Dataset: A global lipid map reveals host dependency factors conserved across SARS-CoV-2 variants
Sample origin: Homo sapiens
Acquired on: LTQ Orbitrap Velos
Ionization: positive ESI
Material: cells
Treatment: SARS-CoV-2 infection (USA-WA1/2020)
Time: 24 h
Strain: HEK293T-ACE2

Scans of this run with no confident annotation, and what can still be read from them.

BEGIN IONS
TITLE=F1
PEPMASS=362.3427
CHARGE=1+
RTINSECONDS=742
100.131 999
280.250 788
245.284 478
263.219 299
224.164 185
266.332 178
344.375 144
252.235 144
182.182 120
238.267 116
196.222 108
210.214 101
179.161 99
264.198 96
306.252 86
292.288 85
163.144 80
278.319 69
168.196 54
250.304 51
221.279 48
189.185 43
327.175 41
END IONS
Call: Ion formula probably C24H44NO+. Much of the strong signal is not assigned to this ion.

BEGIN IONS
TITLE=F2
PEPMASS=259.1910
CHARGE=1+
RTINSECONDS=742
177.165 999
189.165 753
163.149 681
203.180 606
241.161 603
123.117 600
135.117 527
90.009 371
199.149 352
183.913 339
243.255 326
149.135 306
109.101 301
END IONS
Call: Ion C14H27O4+, likely [M+H]+ of C14H26O4; structure open.

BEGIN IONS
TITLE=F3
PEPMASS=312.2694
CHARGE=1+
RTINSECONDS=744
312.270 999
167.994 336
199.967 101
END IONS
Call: Ion formula probably C22H34N+. Possibly formed in the source.

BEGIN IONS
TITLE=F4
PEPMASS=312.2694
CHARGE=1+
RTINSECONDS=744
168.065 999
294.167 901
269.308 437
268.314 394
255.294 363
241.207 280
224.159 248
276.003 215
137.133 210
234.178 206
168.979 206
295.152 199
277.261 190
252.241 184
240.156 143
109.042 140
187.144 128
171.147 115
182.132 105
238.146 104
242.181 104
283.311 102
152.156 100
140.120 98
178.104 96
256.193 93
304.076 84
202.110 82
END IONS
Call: Fragments with one fitting formula: 137.133 C10H17+. No formula scored well. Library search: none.

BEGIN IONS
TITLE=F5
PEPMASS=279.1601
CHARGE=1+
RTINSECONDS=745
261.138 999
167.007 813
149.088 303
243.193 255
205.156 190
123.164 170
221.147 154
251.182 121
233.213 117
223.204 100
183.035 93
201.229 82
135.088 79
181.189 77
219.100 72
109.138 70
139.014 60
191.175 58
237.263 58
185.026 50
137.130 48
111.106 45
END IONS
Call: The ion is C16H23O4+. This scan alone may not settle the call. Much of the strong signal is not assigned to this ion.

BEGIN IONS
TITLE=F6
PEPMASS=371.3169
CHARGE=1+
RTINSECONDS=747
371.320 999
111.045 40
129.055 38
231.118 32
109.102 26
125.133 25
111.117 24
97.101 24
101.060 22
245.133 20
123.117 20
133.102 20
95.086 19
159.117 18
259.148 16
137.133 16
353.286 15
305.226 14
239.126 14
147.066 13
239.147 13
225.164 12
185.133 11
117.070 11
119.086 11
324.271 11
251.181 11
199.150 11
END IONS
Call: Fragments with one fitting formula: 159.117 C12H15+, 137.133 C10H17+, 133.102 C10H13+, 129.055 C6H9O3+, 125.133 C9H17+, 123.117 C9H15+, 119.086 C9H11+, 117.070 C9H9+, 111.117 C8H15+, 111.045 C6H7O2+, 109.102 C8H13+, 101.060 C5H9O2+, 97.101 C7H13+, 95.086 C7H11+. No formula scored well. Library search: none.

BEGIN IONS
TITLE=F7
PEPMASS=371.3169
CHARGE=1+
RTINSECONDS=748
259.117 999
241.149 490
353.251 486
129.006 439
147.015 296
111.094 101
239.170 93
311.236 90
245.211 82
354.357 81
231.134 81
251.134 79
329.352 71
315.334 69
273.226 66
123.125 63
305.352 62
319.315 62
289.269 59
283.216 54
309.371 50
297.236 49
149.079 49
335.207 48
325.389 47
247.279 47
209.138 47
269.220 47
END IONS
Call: Ion formula probably C22H43O4+. This scan alone may not settle the call. Much of the strong signal is not assigned to this ion.

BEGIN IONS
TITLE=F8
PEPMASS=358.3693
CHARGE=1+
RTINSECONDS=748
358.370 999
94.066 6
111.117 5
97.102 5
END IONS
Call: Ion formula probably C22H48NO2+. Confidence 0.84.
Annotated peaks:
358.370 precursor
111.117 C8H15+
97.102 C7H13+
Ranked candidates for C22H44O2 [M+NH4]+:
0.11 Butyl stearate, CCCCCCCCCCCCCCCCCC(=O)OCCCC
0.03 icosan-7-yl acetate, CCCCCCCCCCCCCC(CCCCCC)OC(C)=O
0.86 something else
